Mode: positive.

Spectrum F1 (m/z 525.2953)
strong (>30%): 489.2728 [C30H37N2O4+ (loss of 2 H2O)] 507.2833 [C30H39N2O5+ (loss of H2O)] 508.2884
medium (5-30%): 336.2144 [C19H30NO4+] 400.2862 [C25H38NO3+] 446.2949 490.2774 491.2772 491.3251 492.2981 506.3342 509.2943 523.3878 525.2967 [C30H41N2O6+ precursor]
weak (<5%): 117.0550 [C5H9O3+] 327.2282 [C17H31N2O4+] 445.2794 489.3796
Assignment: Tentative composition C30H41N2O6+. This scan alone may not settle the call. Confidence 0.73. It comes off at 10.1 min.

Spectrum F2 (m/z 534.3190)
strong (>30%): 534.3190 [C31H45NNaO5+ precursor]
medium (5-30%): 203.1798 223.0874 265.1817 [C16H25O3+] 281.0833 [C17H13O4+] 290.1396 319.2284 340.2947 [C22H39NNa+] 373.2526 413.2253 501.2755 502.2699 519.2827 520.2924 531.3579 532.3030
weak (<5%): 181.1960 [C13H25+] 276.0769
Assignment: Likely formula C31H45NO5 ([M+Na]+, ion C31H45NNaO5+). Likely class: Steroids and steroid derivatives. This ion alone may not settle the call. Confidence 0.82. It comes off at 10.2 min.

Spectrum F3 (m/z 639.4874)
strong (>30%): 339.2203 357.2319 [C19H33O6+] 375.2411 [C19H35O7+]
medium (5-30%): 321.2104 323.2552 336.2177 [C19H30NO4+] 337.2215 [C16H33O7+] 337.2718 340.2248 341.2157 358.2339 376.2471 639.4846
weak (<5%): 327.2343 [C22H31O2+] 337.1838 341.1741 343.2266 377.2634 [C18H37N2O6+]
Assignment: Tentative composition C36H67N2O7+. This spectrum alone may not be enough to confirm it. Confidence 0.55. It comes off at 10.5 min.
Chance of each structure for C36H66N2O7 [M+H]+: CC(C)CCCCCCCC=CCCC(=O)OC(CCCCCCCCCCC(C)C)CC(=O)NCC(=O)NC(CO)C(=O)O, p=16% | CCCCCC=CCCCCCCCC(=O)OC(CCCCCCCC)CCCCCCC(=O)NCC(=O)NC(CO)C(=O)O, p=6% | none of these, p=78%

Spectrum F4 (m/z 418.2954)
strong (>30%): 137.0599 [C8H9O2+]
medium (5-30%): 107.0864 [C8H11+] 108.0449 [C6H6NO+] 136.0400 [C7H6NO2+] 137.0961 [C9H13O+] 151.0755 [C9H11O2+] 152.0314 152.0830 154.0493 [C7H8NO3+] 165.0904 [C10H13O2+] 177.0904 [C11H13O2+] 207.0992 217.1239 [C14H17O2+] 236.0868 246.1123 [C14H16NO3+] 376.2523 [C22H34NO4+ (loss of C3H6)] 400.2817 [C25H38NO3+ (loss of H2O)] 418.2964 [C25H40NO4+ precursor]
Assignment: Tentatively the lipid FA 18:1 amide of 5-aminosalicylic acid (C25H39NO4, [M+H]+). This scan alone may not settle the call. Confidence 0.67. It comes off at 10.5 min.

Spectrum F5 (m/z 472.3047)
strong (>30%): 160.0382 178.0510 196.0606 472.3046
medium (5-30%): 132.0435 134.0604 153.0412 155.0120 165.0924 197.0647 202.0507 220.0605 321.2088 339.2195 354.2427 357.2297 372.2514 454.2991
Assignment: Formula candidates: C25H46NO5S+ 0.09. It comes off at 10.5 min.

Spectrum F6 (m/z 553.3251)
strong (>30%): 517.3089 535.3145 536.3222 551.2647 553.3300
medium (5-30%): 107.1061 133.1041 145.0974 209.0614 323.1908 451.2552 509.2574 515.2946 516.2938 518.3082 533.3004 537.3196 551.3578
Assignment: Neutral losses: H2O to 535.3145, 2 H2O to 517.3089. It comes off at 11.4 min.

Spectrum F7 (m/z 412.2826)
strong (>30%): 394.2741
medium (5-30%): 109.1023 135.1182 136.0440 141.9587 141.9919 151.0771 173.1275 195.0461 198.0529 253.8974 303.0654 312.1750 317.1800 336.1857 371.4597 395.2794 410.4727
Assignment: Neutral losses: H2O to 394.2741. Formula candidates: C19H43NO6P+ 0.75. Top candidate: [M+H]+ of C19H42NO6P. If C19H43NO6P+: fragment formulas: 394.2741 C19H41NO5P+, 198.0529 C5H13NO5P+, 151.0771 C9H11O2+, 141.9919 CH5NO5P+, 135.1182 C10H15+, 109.1023 C8H13+. It comes off at 11.5 min.

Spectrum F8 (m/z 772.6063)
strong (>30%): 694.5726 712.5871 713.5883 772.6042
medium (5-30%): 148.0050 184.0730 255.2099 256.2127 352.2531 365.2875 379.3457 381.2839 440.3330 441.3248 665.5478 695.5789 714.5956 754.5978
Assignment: Neutral losses: H2O to 754.5978, C2H4O2 to 712.5871. It comes off at 12.4 min.

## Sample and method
Organism or sample type: Homo sapiens
Mass spectrometer: maXis
Study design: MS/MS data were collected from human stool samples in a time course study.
Material: stool
Method: maXis instrument, MS/MS
Project: Human Stool Study from Human Stool
Repository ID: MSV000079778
